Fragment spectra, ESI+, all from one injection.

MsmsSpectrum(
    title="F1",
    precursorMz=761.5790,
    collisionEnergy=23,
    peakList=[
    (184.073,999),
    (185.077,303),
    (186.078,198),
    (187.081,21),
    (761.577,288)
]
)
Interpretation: Tentative composition C41H82N2O8P+. This ion alone may not settle the call. (p = 0.84). Elutes at 7.2 min.
Peak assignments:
- m/z 184.073 C5H15NO4P+
- m/z 761.577 precursor

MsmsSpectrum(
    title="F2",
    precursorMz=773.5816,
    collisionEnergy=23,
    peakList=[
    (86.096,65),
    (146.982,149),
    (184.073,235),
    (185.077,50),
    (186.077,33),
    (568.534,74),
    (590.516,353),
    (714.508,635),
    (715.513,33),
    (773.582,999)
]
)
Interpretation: Tentative composition C42H82N2O8P+. This ion alone may not settle the call. (p = 0.62). Elutes at 7.2 min.
Peak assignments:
- m/z 86.096 C5H12N+
- m/z 184.073 C5H15NO4P+
- m/z 714.508 C39H73NO8P+ (C3H9N lost)
- m/z 773.582 precursor

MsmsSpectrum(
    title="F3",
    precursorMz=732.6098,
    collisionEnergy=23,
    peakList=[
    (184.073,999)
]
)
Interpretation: Composition C41H84N2O6P+; not identified further. Likely class: Sphingolipids. The selected precursor is its M+1 isotope peak. (p = 0.98) The spectrum may be mixed. Elutes at 7.2 min.

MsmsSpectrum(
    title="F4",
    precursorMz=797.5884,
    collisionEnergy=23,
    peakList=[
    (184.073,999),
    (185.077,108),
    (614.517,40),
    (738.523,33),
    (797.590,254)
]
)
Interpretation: Tentative composition C45H83NO8P+. Elutes at 7.3 min.

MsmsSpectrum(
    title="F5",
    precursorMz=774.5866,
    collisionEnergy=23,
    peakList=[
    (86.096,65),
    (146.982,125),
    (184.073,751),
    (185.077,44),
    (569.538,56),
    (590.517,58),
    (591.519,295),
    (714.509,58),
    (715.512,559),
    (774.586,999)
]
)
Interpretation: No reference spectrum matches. No confident formula. Neutral losses: C3H9N to 715.512. Elutes at 7.3 min.

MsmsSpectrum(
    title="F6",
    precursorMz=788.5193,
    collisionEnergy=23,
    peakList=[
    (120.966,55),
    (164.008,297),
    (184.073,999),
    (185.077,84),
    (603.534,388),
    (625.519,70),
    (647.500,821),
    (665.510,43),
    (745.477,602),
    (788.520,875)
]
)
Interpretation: Tentative composition C43H76NNaO8P+. (p = 0.66). Elutes at 7.3 min.
Peak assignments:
- m/z 164.008 C2H8NNaO4P+
- m/z 603.534 C39H71O4+ (C4H5NNaO4P lost)
- m/z 625.519 C41H69O4+ (C2H7NNaO4P lost)
- m/z 647.500 C41H68NaO4+ (C2H8NO4P lost)
- m/z 745.477 C41H71NaO8P+ (C2H5N lost)
- m/z 788.520 precursor

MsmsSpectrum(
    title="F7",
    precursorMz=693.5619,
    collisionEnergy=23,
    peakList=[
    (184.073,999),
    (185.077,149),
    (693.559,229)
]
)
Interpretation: Likely the lipid PC O-30:0 (C38H78NO7P, [M+H]+). The selected precursor is its M+1 isotope peak. (p = 0.84). Elutes at 7.3 min.

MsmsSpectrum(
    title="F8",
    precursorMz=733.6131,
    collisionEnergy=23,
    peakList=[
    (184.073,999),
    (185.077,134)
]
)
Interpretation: Composition C41H84N2O6P+; not identified further. Likely class: Sphingolipids. The selected precursor is its M+2 isotope peak. (p = 0.96) The spectrum may be mixed. Elutes at 7.3 min.

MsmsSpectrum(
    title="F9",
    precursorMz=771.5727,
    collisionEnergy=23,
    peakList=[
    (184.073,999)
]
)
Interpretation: Tentative composition C43H81NO8P+. Elutes at 7.3 min.

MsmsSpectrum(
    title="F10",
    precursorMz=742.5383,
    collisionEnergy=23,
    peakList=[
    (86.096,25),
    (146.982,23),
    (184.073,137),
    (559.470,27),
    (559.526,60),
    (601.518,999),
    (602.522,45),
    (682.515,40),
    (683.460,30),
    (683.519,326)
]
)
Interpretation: Tentative composition C41H77NO8P+. Likely class: Glycerophospholipids. (p = 0.89). Elutes at 7.3 min.
Peak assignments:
- m/z 184.073 C5H15NO4P+
- m/z 601.518 C39H69O4+ (C2H8NO4P lost)

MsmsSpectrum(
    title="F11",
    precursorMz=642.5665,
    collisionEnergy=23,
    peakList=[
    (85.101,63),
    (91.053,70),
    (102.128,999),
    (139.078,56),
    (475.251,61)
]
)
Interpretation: Composition C38H76NO6+; not identified further. Likely class: Glycerolipids. This scan alone may not settle the call. (p = 0.97). Elutes at 7.3 min.
Peak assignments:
- m/z 85.101 C6H13+

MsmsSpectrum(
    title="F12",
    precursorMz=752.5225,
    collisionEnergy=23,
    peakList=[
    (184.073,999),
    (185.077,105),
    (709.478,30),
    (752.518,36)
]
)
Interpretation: Tentative composition C40H76NNaO8P+. This ion alone may not settle the call. (p = 0.80) The spectrum may be mixed. Elutes at 7.3 min.

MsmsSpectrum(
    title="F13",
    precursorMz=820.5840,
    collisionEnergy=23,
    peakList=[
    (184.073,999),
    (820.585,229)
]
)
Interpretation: Tentative composition C47H83NO8P+. Likely class: Glycerophospholipids. (p = 0.82). Elutes at 7.4 min.
Peak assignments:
- m/z 184.073 C5H15NO4P+
- m/z 820.585 precursor

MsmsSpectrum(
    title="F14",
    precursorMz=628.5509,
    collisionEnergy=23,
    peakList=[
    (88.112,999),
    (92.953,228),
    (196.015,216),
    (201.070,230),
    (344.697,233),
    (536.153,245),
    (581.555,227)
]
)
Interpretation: Tentative composition C37H74NO6+. This scan alone may not settle the call. Elutes at 7.4 min.

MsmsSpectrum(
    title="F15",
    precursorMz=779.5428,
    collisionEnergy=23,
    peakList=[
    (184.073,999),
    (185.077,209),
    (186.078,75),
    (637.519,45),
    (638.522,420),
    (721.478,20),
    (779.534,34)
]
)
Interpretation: Composition C44H77NO8P+; not identified further. Likely class: Glycerophospholipids. The selected precursor is its M+1 isotope peak. (p = 0.97) The spectrum may be mixed. Elutes at 7.4 min.

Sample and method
Source: Homo sapiens
MS platform: Thermo Orbitrap Exploris 240
Preparation in this study: Cells washed with PBS, scraped in cold 50% methanol, lipids extracted twice with chloroform, dried, resuspended in methanol:chloroform:isopropanol 1:1:1; reverse-phase C18 UHPLC, Orbitrap Exploris 240, positive mode, full scan with dd-MS2.
Study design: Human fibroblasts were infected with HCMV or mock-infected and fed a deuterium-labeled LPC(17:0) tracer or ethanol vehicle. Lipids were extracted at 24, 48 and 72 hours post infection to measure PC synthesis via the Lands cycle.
Strain: HFF-hTERT fibroblasts
Material: cultured fibroblast cells
Treatment: mock infection
Time: 48 hours post infection
Project: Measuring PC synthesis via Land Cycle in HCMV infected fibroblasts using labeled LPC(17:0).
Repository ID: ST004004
